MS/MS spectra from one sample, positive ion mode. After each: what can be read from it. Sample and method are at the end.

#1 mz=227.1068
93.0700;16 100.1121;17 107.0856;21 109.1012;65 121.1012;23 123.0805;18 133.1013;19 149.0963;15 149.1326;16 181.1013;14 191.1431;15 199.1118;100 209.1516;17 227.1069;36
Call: Ion formula C15H15O2+; adduct and structure open. It comes off at 412 s.

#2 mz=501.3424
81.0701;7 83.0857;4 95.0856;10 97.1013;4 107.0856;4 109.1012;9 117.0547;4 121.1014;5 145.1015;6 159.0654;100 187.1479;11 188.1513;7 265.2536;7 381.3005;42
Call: C27H49O8+; most likely C27H48O8 as [M+H]+. No structure assigned. Estimated probability 0.95. It comes off at 687 s.
Peak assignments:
  81.0701 C6H9+
  95.0856 C7H11+
  97.1013 C7H13+
  109.1012 C8H13+
  117.0547 C5H9O3+
  121.1014 C9H13+
  145.1015 C11H13+
  159.0654 C7H11O4+
  187.1479 C14H19+
  265.2536 C18H33O+
  381.3005 C23H41O4+
Ranked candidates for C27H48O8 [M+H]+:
  2,3-diacetyloxypropyl 12-acetyloxyoctadecanoate, CCCCCCC(CCCCCCCCCCC(=O)OCC(COC(C)=O)OC(C)=O)OC(C)=O (0.30)
  CCCCCCCC(CCCCCCCCCC(=O)OCC(COC(C)=O)OC(C)=O)OC(C)=O (0.08)
  1,3-diacetyloxypropan-2-yl 12-acetyloxyoctadecanoate, CCCCCCC(CCCCCCCCCCC(=O)OC(COC(C)=O)COC(C)=O)OC(C)=O (0.05)
  none of these (0.57)

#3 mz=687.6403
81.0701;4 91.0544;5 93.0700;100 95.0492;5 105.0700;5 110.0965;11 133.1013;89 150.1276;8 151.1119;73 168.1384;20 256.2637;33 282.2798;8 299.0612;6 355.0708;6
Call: Formula candidates: C44H83N2O3+, score 0.58. Top candidate: [M+H]+ of C44H82N2O3. If C44H83N2O3+: fragment formulas: 282.2798 C18H36NO+, 256.2637 C16H34NO+, 168.1384 C10H18NO+, 151.1119 C10H15O+, 150.1276 C10H16N+, 133.1013 C10H13+, 110.0965 C7H12N+, 105.0700 C8H9+, 95.0492 C6H7O+, 93.0700 C7H9+, 91.0544 C7H7+, 81.0701 C6H9+. It comes off at 694 s.

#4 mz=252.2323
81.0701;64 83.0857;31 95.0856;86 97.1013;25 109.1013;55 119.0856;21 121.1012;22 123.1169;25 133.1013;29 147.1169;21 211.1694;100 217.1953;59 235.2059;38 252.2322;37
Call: Ion formula C16H30NO+; adduct and structure open. Estimated probability 1.00. It comes off at 611 s.
Peak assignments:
  81.0701 C6H9+
  83.0857 C6H11+
  95.0856 C7H11+
  97.1013 C7H13+
  109.1013 C8H13+
  119.0856 C9H11+
  121.1012 C9H13+
  123.1169 C9H15+
  133.1013 C10H13+
  217.1953 C16H25+
  235.2059 C16H27O+
  252.2322 precursor

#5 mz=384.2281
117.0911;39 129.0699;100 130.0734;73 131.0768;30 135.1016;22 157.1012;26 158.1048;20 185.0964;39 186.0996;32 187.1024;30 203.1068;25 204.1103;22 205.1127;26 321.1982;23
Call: Formula candidates: C22H30N3O3+, score 0.28. Fragments with one fitting formula: 157.1012 C12H13+, 135.1016 C6H15O3+, 129.0699 C10H9+, 117.0911 C6H13O2+. It comes off at 523 s.

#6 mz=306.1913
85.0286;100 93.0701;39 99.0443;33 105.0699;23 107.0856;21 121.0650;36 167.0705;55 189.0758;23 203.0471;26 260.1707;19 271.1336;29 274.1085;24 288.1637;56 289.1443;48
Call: Best ion formula, uncertain: C14H28NO6+. Estimated probability 0.53. It comes off at 419 s.
Peak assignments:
  85.0286 C4H5O2+
  93.0701 C7H9+
  99.0443 C5H7O2+
  105.0699 C8H9+
  107.0856 C8H11+
  121.0650 C8H9O+
  167.0705 C9H11O3+
  189.0758 C8H13O5+

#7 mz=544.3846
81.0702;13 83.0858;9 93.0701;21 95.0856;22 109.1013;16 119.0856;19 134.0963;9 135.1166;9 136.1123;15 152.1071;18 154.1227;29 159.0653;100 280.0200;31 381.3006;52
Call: Best ion formula, uncertain: C29H54NO8+. Estimated probability 0.77. It comes off at 687 s.
Peak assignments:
  81.0702 C6H9+
  83.0858 C6H11+
  93.0701 C7H9+
  95.0856 C7H11+
  109.1013 C8H13+
  119.0856 C9H11+
  135.1166 C10H15+
  152.1071 C9H14NO+
  154.1227 C9H16NO+
  159.0653 C7H11O4+
  381.3006 C23H41O4+

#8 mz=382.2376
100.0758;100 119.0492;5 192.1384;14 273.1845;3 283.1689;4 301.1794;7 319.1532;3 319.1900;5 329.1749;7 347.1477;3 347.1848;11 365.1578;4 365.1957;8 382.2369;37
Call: Formula candidates: C24H32NO3+, score 0.36. Fragments with one fitting formula: 100.0758 C5H10NO+. It comes off at 474 s.

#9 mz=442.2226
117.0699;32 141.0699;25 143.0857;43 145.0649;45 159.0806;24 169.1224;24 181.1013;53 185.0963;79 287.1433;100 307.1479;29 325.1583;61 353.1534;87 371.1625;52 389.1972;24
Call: C25H32NO6+; most likely C25H28O6 as [M+NH4]+. No structure assigned. Estimated probability 0.86. It comes off at 469 s.
Peak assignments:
  117.0699 C9H9+
  141.0699 C11H9+
  143.0857 C11H11+
  145.0649 C10H9O+
  159.0806 C11H11O+
  169.1224 C10H17O2+
  181.1013 C14H13+
  185.0963 C13H13O+
  307.1479 C24H19+
  325.1583 C24H21O+
  353.1534 C25H21O2+
  389.1972 C22H29O6+

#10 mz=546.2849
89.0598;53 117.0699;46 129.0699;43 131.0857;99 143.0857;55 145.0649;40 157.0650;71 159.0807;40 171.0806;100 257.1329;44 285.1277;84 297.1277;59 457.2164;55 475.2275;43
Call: C33H40NO6+; most likely C33H36O6 as [M+NH4]+. No structure assigned. Estimated probability 0.86. It comes off at 583 s.
Peak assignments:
  117.0699 C9H9+
  129.0699 C10H9+
  131.0857 C10H11+
  143.0857 C11H11+
  145.0649 C10H9O+
  157.0650 C11H9O+
  159.0807 C11H11O+
  171.0806 C12H11O+
  257.1329 C20H17+
  285.1277 C21H17O+
  297.1277 C22H17O+
  457.2164 C33H29O2+
  475.2275 C33H31O3+

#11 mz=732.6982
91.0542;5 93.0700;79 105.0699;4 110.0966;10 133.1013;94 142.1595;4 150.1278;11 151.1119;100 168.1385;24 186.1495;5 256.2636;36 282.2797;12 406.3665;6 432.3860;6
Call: Formula candidates: C46H90N3O3+, score 0.38. Fragments with one fitting formula: 168.1385 C10H18NO+, 151.1119 C10H15O+, 150.1278 C10H16N+, 133.1013 C10H13+, 110.0966 C7H12N+, 93.0700 C7H9+. It comes off at 694 s.

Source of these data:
Source given for the study: environmental samples
Acquired on: Q Exactive
Study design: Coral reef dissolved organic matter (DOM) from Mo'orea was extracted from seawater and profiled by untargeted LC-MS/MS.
Material: seawater DOM (PPL extract)
Setting: coral reef, Mo'orea
Method: Q Exactive LC-MS/MS, PPL extract
Dataset: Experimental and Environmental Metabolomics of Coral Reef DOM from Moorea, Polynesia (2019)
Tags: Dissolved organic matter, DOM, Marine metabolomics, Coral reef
